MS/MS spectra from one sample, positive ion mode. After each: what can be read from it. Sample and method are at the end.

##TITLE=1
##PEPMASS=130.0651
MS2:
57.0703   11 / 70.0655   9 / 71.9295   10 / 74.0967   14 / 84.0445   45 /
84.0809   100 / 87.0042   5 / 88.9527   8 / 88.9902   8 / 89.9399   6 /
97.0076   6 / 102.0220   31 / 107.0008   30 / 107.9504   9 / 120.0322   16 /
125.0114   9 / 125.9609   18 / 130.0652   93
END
Ion formula probably C9H8N+. A better scan would help confirm this. Some main peaks are unassigned, so the spectrum may be mixed. tR 104 s.

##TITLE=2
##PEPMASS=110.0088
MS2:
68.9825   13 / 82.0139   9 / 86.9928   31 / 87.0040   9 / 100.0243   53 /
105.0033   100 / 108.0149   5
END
Probably not a sample metabolite as such: magnesium adduct ion, MgC3H4NO2+. Estimated probability 0.97. tR 106 s.

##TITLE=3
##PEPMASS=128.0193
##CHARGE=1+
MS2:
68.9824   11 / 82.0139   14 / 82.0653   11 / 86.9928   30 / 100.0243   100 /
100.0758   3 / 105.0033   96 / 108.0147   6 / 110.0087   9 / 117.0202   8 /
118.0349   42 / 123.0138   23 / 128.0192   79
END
Probably not a sample metabolite as such: magnesium adduct ion, MgC3H6NO3+. Estimated probability 0.73. tR 106 s.

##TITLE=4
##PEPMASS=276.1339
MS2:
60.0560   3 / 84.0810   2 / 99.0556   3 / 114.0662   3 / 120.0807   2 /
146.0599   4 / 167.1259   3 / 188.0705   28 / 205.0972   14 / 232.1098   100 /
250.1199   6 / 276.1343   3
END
Composition C14H18N3O3+; not identified further. tR 106 s.

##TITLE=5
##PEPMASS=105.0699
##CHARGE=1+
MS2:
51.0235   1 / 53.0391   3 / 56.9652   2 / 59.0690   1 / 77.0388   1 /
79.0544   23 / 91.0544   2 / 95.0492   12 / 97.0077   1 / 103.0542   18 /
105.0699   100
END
Composition C8H9+; not identified further. tR 107 s.

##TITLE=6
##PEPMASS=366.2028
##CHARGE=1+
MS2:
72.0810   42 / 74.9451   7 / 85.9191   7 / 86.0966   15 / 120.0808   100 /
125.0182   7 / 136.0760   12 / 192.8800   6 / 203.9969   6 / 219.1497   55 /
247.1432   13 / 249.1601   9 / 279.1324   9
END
Ion C18H28N3O5+, likely [M+H]+ of C18H27N3O5; structure open. Class: Polypeptides. Estimated probability 0.97. tR 108 s.
Peak assignments: 72.0810 = C4H10N+; 86.0966 = C5H12N+; 120.0808 = C8H10N+; 136.0760 = C8H10NO+; 219.1497 = C13H19N2O+ loss of C5H9NO4; 247.1432 = C14H19N2O2+ loss of C4H9NO3; 249.1601 = C14H21N2O2+ loss of C4H7NO3
Chance of each structure for C18H27N3O5 [M+H]+: Val-Phe-Thr, CC(C)C(N)C(=O)NC(Cc1ccccc1)C(=O)NC(C(=O)O)C(C)O (0.30); Phe-Val-Thr, CC(C)C(NC(=O)C(N)Cc1ccccc1)C(=O)NC(C(=O)O)C(C)O (0.03); something else (0.67)

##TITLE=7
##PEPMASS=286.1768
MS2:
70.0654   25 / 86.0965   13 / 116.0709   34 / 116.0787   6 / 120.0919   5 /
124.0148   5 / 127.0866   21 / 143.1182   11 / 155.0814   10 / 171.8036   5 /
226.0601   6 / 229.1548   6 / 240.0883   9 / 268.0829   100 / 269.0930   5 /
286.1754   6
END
Ion formula probably C13H24N3O4+. A better scan would help confirm this. Estimated probability 0.73. tR 112 s.
Peak assignments: 70.0654 = C4H8N+; 86.0965 = C5H12N+; 116.0709 = C5H10NO2+ loss of C8H14N2O2; 124.0148 = C4H2N3O2+ loss of C9H22O2; 127.0866 = C6H11N2O+ loss of C7H13NO3; 143.1182 = C7H15N2O+ loss of C6H9NO3; 155.0814 = C7H11N2O2+ loss of C6H13NO2; 229.1548 = C11H21N2O3+ loss of C2H3NO; 286.1754 = C13H24N3O4+ (precursor)
Chance of each structure for C13H23N3O4 [M+H]+: Gly-Ile-Pro, CCC(C)C(NC(=O)CN)C(=O)N1CCCC1C(=O)O (0.29); something else (0.71)

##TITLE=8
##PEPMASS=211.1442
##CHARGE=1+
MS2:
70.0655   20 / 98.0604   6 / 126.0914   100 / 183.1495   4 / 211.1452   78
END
Tentatively 1-[3-(2-oxopyrrolidin-1-yl)propyl]pyrrolidin-2-one, O=C1CCCN1CCCN1CCCC1=O (C11H18N2O2, [M+H]+). Estimated probability 0.59. tR 115 s.
Peak assignments: 70.0655 = C4H8N+ loss of C7H11NO2; 98.0604 = C5H8NO+ loss of C6H11NO; 126.0914 = C7H12NO+ loss of C4H7NO; 183.1495 = C10H19N2O+ loss of CO; 211.1452 = C11H19N2O2+ (precursor)
Chance of each structure for C11H18N2O2 [M+H]+: 1-[3-(2-oxopyrrolidin-1-yl)propyl]pyrrolidin-2-one, O=C1CCCN1CCCN1CCCC1=O (0.59); something else (0.41)

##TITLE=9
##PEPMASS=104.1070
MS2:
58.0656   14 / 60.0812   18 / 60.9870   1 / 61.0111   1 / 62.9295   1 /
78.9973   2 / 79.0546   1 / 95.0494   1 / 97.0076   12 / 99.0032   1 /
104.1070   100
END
[M]+ of C5H14NO; a weak lead is Choline, C[N+](C)(C)CCO or something close to it. Class: Organonitrogen compounds. Estimated probability 0.69. tR 117 s.
Peak assignments: 58.0656 = C3H8N+ loss of C2H6O; 60.0812 = C3H10N+ loss of C2H4O; 104.1070 = C5H14NO+ (precursor)
Chance of each structure for C5H14NO [M]+: Choline, C[N+](C)(C)CCO (0.47); something else (0.53)

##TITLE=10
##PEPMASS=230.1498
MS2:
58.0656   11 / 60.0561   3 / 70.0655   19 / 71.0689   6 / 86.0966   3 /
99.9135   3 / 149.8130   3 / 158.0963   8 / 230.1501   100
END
Ion formula probably C10H20N3O3+. Estimated probability 0.70. tR 117 s.
Peak assignments: 58.0656 = C3H8N+ loss of C7H12N2O3; 70.0655 = C4H8N+ loss of C6H12N2O3; 86.0966 = C5H12N+ loss of C5H8N2O3; 230.1501 = C10H20N3O3+ (precursor)

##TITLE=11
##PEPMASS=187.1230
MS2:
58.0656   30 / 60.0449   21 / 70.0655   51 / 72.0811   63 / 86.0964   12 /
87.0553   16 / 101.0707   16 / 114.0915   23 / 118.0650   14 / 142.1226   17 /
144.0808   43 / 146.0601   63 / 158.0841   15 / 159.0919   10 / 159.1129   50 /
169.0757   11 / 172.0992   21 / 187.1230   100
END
Ion C12H15N2+, likely [M+H]+ of C12H14N2; structure open. Estimated probability 0.82. tR 118 s.
Peak assignments: 58.0656 = C3H8N+ loss of C9H7N; 70.0655 = C4H8N+ loss of C8H7N; 72.0811 = C4H10N+ loss of C8H5N; 118.0650 = C8H8N+ loss of C4H7N; 144.0808 = C10H10N+ loss of C2H5N; 158.0841 = C10H10N2+•; 159.0919 = C10H11N2+ loss of C2H4; 172.0992 = C11H12N2+•; 187.1230 = C12H15N2+ (precursor)
Chance of each structure for C12H14N2 [M+H]+: Azepindole, c1ccc2c(c1)cc1n2CCCNC1 (0.11); 1-methyl-4,4a,9,9a-tetrahydro-1H-pyrido[3,4-b]indole, CC1N=CCC2c3ccccc3NC12 (0.05); CN1C=CC2c3ccccc3NC2C1 (in silico) (0.04); something else (0.80)

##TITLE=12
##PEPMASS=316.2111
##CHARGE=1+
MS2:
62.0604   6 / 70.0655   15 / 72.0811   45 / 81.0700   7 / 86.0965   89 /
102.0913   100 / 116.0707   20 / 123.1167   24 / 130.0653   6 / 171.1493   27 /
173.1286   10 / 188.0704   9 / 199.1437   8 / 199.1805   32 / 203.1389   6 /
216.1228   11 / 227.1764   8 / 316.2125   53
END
Ion C16H30NO5+, likely [M+H]+ of C16H29NO5; structure open. Estimated probability 0.89. tR 118 s.
Peak assignments: 62.0604 = C2H8NO+; 70.0655 = C4H8N+; 72.0811 = C4H10N+; 81.0700 = C6H9+; 86.0965 = C5H12N+; 102.0913 = C5H12NO+; 116.0707 = C5H10NO2+; 123.1167 = C9H15+ loss of C7H15NO5; 130.0653 = C9H8N+ loss of C7H22O5; 216.1228 = C10H18NO4+ loss of C6H12O; 316.2125 = C16H30NO5+ (precursor)
Chance of each structure for C16H29NO5 [M+H]+: COC(=O)CCC(=O)OCCN1C(C)(C)CC(O)CC1(C)C (0.10); CC1(C)CC(OC(=O)CCCC(=O)O)CC(C)(C)N1CCO (in silico) (0.04); COC(=O)CCC(=O)OC1CC(C)(C)N(CCO)C(C)(C)C1 (in silico) (0.04); something else (0.82)

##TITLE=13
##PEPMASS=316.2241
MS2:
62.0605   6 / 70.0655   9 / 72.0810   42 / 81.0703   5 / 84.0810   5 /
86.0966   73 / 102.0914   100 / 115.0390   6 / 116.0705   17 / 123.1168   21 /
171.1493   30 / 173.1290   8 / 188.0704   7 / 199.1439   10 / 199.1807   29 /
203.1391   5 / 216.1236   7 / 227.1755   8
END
Low-mass fragments fit 173.1290 C8H17N2O2+, 171.1493 C9H19N2O+, 123.1168 C9H15+, 116.0705 C5H10NO2+, 115.0390 C5H7O3+, 102.0914 C5H12NO+, 86.0966 C5H12N+, 84.0810 C5H10N+, 72.0810 C4H10N+, 70.0655 C4H8N+, 62.0605 C2H8NO+. Often a marker: 86.0966 (leucine or isoleucine immonium); isomers are possible. tR 118 s.

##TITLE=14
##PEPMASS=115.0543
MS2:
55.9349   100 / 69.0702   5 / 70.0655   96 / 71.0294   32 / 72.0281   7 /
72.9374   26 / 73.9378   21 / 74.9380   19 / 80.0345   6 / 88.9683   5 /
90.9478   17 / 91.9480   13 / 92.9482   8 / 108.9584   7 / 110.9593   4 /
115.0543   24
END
Reads as inorganic or metal-containing ion. Estimated probability 0.80. tR 119 s.

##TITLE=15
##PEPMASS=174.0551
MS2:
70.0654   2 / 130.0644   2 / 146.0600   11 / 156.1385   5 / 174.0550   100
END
[M+H]+ of C10H7NO2; a weak lead is Quinoline-3-carboxylic acid, O=C(O)c1cnc2ccccc2c1 or something close to it. Class: Quinolines and derivatives. Estimated probability 0.57. tR 120 s.
Peak assignments: 130.0644 = C9H8N+ loss of CO2; 146.0600 = C9H8NO+ loss of CO; 174.0550 = C10H8NO2+ (precursor)
Chance of each structure for C10H7NO2 [M+H]+: Quinoline-3-carboxylic acid, O=C(O)c1cnc2ccccc2c1 (0.44); quinolin-3-yl formate, O=COc1cnc2ccccc2c1 (0.04); something else (0.52)

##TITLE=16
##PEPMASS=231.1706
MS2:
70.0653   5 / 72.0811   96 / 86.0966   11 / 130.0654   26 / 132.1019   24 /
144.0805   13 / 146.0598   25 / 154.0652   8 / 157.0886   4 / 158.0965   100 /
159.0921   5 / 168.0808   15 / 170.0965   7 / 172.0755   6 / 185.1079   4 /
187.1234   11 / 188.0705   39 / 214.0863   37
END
Ion C11H23N2O3+, likely [M+H]+ of C11H22N2O3; structure open. Some main peaks are unassigned, so the spectrum may be mixed. tR 120 s.

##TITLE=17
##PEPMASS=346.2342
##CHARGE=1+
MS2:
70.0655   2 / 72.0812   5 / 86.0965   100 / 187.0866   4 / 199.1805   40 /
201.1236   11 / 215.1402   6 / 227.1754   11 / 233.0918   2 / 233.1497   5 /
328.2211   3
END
[M+H]+ of C16H31N3O5; a weak lead is Leu-Leu-Thr, CC(C)CC(N)C(=O)NC(CC(C)C)C(=O)NC(C(=O)O)C(C)O or something close to it. Class: Polypeptides. Estimated probability 0.50. tR 120 s.
Peak assignments: 72.0812 = C4H10N+; 86.0965 = C5H12N+; 187.0866 = C11H11N2O+ loss of C5H21NO4; 199.1805 = C11H23N2O+ loss of C5H9NO4; 201.1236 = C9H17N2O3+ loss of C7H15NO2; 227.1754 = C12H23N2O2+ loss of C4H9NO3; 233.1497 = C10H21N2O4+ loss of C6H11NO

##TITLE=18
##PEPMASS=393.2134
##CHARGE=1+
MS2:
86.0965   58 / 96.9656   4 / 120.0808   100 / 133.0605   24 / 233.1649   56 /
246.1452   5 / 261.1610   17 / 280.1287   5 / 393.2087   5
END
[M+H]+ of C19H28N4O5; a weak lead is Leu-Phe-Asn, CC(C)CC(N)C(=O)NC(Cc1ccccc1)C(=O)NC(CC(N)=O)C(=O)O or something close to it. Class: Polypeptides. Estimated probability 0.52. tR 122 s.
Peak assignments: 86.0965 = C5H12N+; 120.0808 = C8H10N+; 133.0605 = C4H9N2O3+; 233.1649 = C14H21N2O+ loss of C5H8N2O4; 246.1452 = C10H20N3O4+ loss of C9H9NO; 280.1287 = C13H18N3O4+ loss of C6H11NO; 393.2087 = C19H29N4O5+ (precursor)
Chance of each structure for C19H28N4O5 [M+H]+: Leu-Phe-Asn, CC(C)CC(N)C(=O)NC(Cc1ccccc1)C(=O)NC(CC(N)=O)C(=O)O (0.08); Ile-Phe-Asn, CCC(C)C(N)C(=O)NC(Cc1ccccc1)C(=O)NC(CC(N)=O)C(=O)O (0.04); something else (0.88)

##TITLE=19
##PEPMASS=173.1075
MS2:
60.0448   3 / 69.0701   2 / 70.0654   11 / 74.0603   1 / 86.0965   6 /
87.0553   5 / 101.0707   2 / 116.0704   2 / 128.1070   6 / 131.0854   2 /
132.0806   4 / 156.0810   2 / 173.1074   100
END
Ion formula probably C11H13N2+. tR 123 s.

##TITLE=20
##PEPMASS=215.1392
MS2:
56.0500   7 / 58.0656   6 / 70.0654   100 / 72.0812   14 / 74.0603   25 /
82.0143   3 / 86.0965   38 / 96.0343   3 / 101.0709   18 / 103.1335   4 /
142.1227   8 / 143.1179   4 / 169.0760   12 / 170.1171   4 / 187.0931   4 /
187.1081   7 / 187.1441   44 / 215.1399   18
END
Ion C10H19N2O3+, likely [M+H]+ of C10H18N2O3; structure open. Estimated probability 0.84. tR 124 s.
Peak assignments: 56.0500 = C3H6N+ loss of C7H13NO3; 58.0656 = C3H8N+ loss of C7H11NO3; 70.0654 = C4H8N+ loss of C6H11NO3; 72.0812 = C4H10N+ loss of C6H9NO3; 74.0603 = C3H8NO+ loss of C7H11NO2; 86.0965 = C5H12N+ loss of C5H7NO3; 101.0709 = C4H9N2O+ loss of C6H10O2; 142.1227 = C8H16NO+ loss of C2H3NO2; 143.1179 = C7H15N2O+ loss of C3H4O2; 187.1081 = C8H15N2O3+ loss of C2H4; 187.1441 = C9H19N2O2+ loss of CO; 215.1399 = C10H19N2O3+ (precursor)
Chance of each structure for C10H18N2O3 [M+H]+: CC(C)CC1NC(=O)C(C(C)O)NC1=O (0.10); 3-butan-2-yl-6-(1-hydroxyethyl)piperazine-2,5-dione, CCC(C)C1NC(=O)C(C(C)O)NC1=O (in silico) (0.05); something else (0.85)

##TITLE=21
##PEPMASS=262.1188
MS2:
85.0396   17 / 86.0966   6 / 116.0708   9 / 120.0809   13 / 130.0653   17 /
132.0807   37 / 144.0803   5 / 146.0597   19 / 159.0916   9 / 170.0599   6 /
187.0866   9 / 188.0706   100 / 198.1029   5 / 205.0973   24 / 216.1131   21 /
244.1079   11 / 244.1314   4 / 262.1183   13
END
[M+H]+ of C13H15N3O3; a weak lead is Glycyl-tryptophan, NCC(=O)NC(Cc1c[nH]c2ccccc12)C(=O)O or something close to it. Class: Carboxylic acids and derivatives. Estimated probability 0.68. tR 124 s.
Peak assignments: 85.0396 = C3H5N2O+ loss of C10H11NO2; 86.0966 = C5H12N+ loss of C8H4N2O3; 116.0708 = C5H10NO2+ loss of C8H6N2O; 120.0809 = C8H10N+ loss of C5H6N2O3; 130.0653 = C9H8N+ loss of C4H8N2O3; 132.0807 = C9H10N+ loss of C4H6N2O3; 144.0803 = C10H10N+ loss of C3H6N2O3; 146.0597 = C9H8NO+ loss of C4H8N2O2; 159.0916 = C10H11N2+ loss of C3H5NO3; 170.0599 = C11H8NO+ loss of C2H8N2O2; 187.0866 = C11H11N2O+ loss of C2H5NO2; 188.0706 = C11H10NO2+ loss of C2H6N2O; 198.1029 = C12H12N3+ loss of CH2O2 + H2O; 205.0973 = C11H13N2O2+ loss of C2H3NO; 216.1131 = C12H14N3O+ loss of CH2O2; 244.1079 = C13H14N3O2+ loss of H2O; 262.1183 = C13H16N3O3+ (precursor)
Chance of each structure for C13H15N3O3 [M+H]+: Glycyl-tryptophan, NCC(=O)NC(Cc1c[nH]c2ccccc12)C(=O)O (0.68); something else (0.32)

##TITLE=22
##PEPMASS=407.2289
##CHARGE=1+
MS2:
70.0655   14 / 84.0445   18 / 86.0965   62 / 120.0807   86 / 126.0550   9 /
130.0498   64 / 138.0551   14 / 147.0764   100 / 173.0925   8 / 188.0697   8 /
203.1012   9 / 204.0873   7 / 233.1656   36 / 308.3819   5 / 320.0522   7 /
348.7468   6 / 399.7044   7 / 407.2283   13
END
[M+H]+ of C20H30N4O5; a weak lead is Phe-Leu-Gln, CC(C)CC(NC(=O)C(N)Cc1ccccc1)C(=O)NC(CCC(N)=O)C(=O)O or something close to it. Class: Polypeptides. Estimated probability 0.52. tR 124 s.
Peak assignments: 70.0655 = C4H8N+; 84.0445 = C4H6NO+; 86.0965 = C5H12N+; 120.0807 = C8H10N+; 126.0550 = C6H8NO2+; 130.0498 = C5H8NO3+; 138.0551 = C7H8NO2+; 147.0764 = C5H11N2O3+; 173.0925 = C7H13N2O3+; 188.0697 = C11H10NO2+; 204.0873 = C8H14NO5+; 233.1656 = C14H21N2O+ loss of C6H10N2O4; 407.2283 = C20H31N4O5+ (precursor)
Chance of each structure for C20H30N4O5 [M+H]+: Phe-Leu-Gln, CC(C)CC(NC(=O)C(N)Cc1ccccc1)C(=O)NC(CCC(N)=O)C(=O)O (0.41); Phe-Ile-Gln, CCC(C)C(NC(=O)C(N)Cc1ccccc1)C(=O)NC(CCC(N)=O)C(=O)O (0.08); something else (0.51)

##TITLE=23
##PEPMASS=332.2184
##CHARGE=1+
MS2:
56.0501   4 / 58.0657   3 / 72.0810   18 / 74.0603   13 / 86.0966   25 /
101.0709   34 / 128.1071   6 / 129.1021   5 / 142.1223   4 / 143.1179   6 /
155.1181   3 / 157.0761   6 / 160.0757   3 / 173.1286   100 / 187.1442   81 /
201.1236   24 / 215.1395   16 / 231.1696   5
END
Ion C15H30N3O5+, likely [M+H]+ of C15H29N3O5; structure open. Estimated probability 0.97. tR 125 s.
Peak assignments: 72.0810 = C4H10N+; 74.0603 = C3H8NO+; 86.0966 = C5H12N+; 101.0709 = C4H9N2O+; 128.1071 = C7H14NO+; 129.1021 = C6H13N2O+; 143.1179 = C7H15N2O+ loss of C8H15NO4; 157.0761 = C10H9N2+ loss of C5H21NO5; 173.1286 = C8H17N2O2+ loss of C7H13NO3; 187.1442 = C9H19N2O2+ loss of C6H11NO3; 201.1236 = C9H17N2O3+ loss of C6H13NO2; 215.1395 = C10H19N2O3+ loss of C5H11NO2; 231.1696 = C11H23N2O3+ loss of C4H7NO2
Chance of each structure for C15H29N3O5 [M+H]+: Thr-Val-Leu, CC(C)CC(NC(=O)C(NC(=O)C(N)C(C)O)C(C)C)C(=O)O (0.20); Thr-Val-Ile, CCC(C)C(NC(=O)C(NC(=O)C(N)C(C)O)C(C)C)C(=O)O (0.14); something else (0.66)

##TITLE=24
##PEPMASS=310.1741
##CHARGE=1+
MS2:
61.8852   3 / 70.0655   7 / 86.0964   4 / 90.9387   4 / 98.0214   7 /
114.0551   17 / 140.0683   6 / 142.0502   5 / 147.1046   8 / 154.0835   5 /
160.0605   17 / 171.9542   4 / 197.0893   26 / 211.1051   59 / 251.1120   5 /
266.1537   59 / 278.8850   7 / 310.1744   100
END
Ion C13H25N3NaO4+, likely [M+Na]+ of C13H25N3O4; structure open. A better scan would help confirm this. Estimated probability 0.82. tR 127 s.
Peak assignments: 70.0655 = C4H8N+; 86.0964 = C5H12N+; 98.0214 = C2H5NNaO2+; 114.0551 = C5H8NO2+ loss of C8H17N2NaO2; 140.0683 = C5H11NNaO2+ loss of C8H14N2O2; 142.0502 = C6H8NO3+ loss of C7H17N2NaO; 147.1046 = C10H13N+•; 154.0835 = C6H13NNaO2+ loss of C7H12N2O2; 160.0605 = C6H10NO4+ loss of C7H15N2Na; 197.0893 = C7H14N2NaO3+ loss of C6H11NO; 211.1051 = C8H16N2NaO3+ loss of C5H9NO; 310.1744 = C13H25N3NaO4+ (precursor)
Chance of each structure for C13H25N3O4 [M+Na]+: Ile-Gly-Val, CCC(C)C(N)C(=O)NCC(=O)NC(C(=O)O)C(C)C (0.10); something else (0.90)

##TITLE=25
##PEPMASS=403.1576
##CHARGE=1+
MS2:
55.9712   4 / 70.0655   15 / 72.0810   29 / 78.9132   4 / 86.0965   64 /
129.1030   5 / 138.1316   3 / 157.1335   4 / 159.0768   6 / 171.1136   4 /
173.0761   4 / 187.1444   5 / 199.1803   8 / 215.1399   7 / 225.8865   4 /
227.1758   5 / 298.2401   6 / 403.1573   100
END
Low-mass fragments fit 159.0768 C6H11N2O3+, 157.1335 C8H17N2O+, 86.0965 C5H12N+, 72.0810 C4H10N+, 70.0655 C4H8N+. Often a marker: 86.0965 (leucine or isoleucine immonium), 70.0655 (proline immonium); isomers are possible. tR 127 s.

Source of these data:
Source given for the study: environmental samples
Mass spectrometer: Q Exactive
Method: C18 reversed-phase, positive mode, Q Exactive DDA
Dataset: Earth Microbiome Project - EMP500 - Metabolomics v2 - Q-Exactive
